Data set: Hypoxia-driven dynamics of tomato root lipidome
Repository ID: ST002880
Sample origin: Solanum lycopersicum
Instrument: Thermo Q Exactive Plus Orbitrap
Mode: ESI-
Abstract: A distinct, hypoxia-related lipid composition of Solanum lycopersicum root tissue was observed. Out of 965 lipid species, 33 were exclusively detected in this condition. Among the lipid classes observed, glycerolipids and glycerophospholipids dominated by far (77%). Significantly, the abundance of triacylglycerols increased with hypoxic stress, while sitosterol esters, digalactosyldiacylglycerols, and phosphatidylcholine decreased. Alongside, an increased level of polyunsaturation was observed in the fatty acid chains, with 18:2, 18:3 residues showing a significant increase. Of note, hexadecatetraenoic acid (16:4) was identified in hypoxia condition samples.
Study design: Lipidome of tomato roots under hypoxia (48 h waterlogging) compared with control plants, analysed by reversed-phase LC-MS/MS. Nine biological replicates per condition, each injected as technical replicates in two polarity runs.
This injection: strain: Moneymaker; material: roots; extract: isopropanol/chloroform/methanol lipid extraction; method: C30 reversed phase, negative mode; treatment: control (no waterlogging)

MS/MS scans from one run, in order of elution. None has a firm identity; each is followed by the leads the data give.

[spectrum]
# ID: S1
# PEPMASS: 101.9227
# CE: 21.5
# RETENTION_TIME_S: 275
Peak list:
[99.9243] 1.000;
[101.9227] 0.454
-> Reads as inorganic or metal-containing ion. A better scan would help confirm this. Confidence 0.78. The spectrum may be mixed.

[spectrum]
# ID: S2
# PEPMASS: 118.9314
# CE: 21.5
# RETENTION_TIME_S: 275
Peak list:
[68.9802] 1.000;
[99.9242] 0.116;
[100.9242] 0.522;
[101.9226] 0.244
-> Reads as inorganic or metal-containing ion. Confidence 0.80. The spectrum may be mixed.

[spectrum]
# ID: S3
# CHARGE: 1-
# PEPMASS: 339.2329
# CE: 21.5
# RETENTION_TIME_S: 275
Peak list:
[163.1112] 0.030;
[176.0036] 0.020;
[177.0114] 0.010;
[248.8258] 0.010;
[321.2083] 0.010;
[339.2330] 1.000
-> Composition C23H31O2-; not identified further. A better scan would help confirm this.
